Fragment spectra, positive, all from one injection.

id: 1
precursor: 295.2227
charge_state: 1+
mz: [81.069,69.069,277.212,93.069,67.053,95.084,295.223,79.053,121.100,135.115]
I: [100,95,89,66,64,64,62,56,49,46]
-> Mass differences fit H2O to 277.212. No confident formula. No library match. tR 6.1 min.

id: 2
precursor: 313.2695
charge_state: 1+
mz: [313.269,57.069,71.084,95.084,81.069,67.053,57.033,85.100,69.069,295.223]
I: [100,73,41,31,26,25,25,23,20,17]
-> Low-mass fragments fit 57.069 C4H9+, 57.033 C3H5O+. No confident formula. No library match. tR 6.2 min.

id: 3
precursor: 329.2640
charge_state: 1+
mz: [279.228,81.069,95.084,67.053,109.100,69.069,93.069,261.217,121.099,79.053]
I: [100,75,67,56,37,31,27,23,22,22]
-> No confident formula. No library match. tR 6.1 min.

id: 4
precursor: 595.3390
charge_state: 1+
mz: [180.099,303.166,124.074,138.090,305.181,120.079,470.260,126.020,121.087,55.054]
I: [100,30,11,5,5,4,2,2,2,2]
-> Tentative composition C33H45N4O6+. What was isolated is the M+2 isotope of that ion. Estimated probability 0.55. tR 6.2 min.

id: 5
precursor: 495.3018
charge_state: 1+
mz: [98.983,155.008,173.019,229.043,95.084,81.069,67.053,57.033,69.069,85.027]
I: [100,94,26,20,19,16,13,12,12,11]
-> Low-mass fragments fit 57.033 C3H5O+. No confident formula. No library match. tR 6.2 min.

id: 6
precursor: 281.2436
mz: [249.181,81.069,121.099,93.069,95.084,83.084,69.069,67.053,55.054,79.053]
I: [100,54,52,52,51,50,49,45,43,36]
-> Low-mass fragments fit 55.054 C4H7+. No confident formula. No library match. tR 6.2 min.

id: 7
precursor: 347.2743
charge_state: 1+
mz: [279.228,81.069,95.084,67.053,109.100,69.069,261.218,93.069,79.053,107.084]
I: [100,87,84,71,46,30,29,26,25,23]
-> No confident formula. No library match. tR 6.1 min.

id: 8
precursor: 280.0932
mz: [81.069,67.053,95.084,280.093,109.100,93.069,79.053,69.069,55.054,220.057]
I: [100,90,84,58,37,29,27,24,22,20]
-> Tentative composition C8H20NNaO6P+. This spectrum alone may not be enough to confirm it. tR 6.2 min.

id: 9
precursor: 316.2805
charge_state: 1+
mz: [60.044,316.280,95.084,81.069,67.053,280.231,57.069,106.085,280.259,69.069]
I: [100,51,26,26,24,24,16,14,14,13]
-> Mass differences fit 2 H2O to 280.259. Low-mass fragments fit 60.044 C2H6NO+, 57.069 C4H9+. No confident formula. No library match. tR 6.2 min.

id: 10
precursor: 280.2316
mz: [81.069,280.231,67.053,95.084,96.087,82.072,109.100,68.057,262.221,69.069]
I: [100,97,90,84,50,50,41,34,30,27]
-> Mass differences fit H2O to 262.221. No confident formula. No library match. tR 6.3 min.

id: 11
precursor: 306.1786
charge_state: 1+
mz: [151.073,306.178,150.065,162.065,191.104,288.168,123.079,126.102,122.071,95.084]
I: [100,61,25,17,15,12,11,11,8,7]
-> Mass differences fit H2O to 288.168. Low-mass fragments fit 162.065 C8H8N3O+, 150.065 C7H8N3O+, 126.102 C6H12N3+, 122.071 C6H8N3+. No confident formula. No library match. tR 6.2 min.

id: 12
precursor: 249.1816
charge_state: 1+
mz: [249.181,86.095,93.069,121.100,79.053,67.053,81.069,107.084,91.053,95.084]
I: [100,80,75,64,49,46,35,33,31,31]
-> Tentative composition C11H25N2O4+. This spectrum alone may not be enough to confirm it. tR 6.2 min.

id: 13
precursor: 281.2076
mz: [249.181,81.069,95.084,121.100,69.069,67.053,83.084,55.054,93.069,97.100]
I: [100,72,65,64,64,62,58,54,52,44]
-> Mass differences fit CH4O to 249.181. Low-mass fragments fit 55.054 C4H7+. No confident formula. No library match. tR 6.2 min.

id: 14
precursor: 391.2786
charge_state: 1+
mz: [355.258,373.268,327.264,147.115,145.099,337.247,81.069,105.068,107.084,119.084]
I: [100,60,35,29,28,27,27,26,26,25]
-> Mass differences fit H2O to 373.268, 2 H2O to 355.258, 3 H2O to 337.247. No confident formula. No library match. tR 6.1 min.

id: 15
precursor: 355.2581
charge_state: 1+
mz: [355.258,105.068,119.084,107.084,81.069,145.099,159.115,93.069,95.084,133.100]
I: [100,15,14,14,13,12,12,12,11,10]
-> No confident formula. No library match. tR 6.1 min.

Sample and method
Species: Mus musculus
Mass spectrometer: Q Exactive
Strain: C57BL/6J
Material: feces
Method: Q Exactive
Dataset: Hyperglycemic Gut Antibiotic Resilience
MassIVE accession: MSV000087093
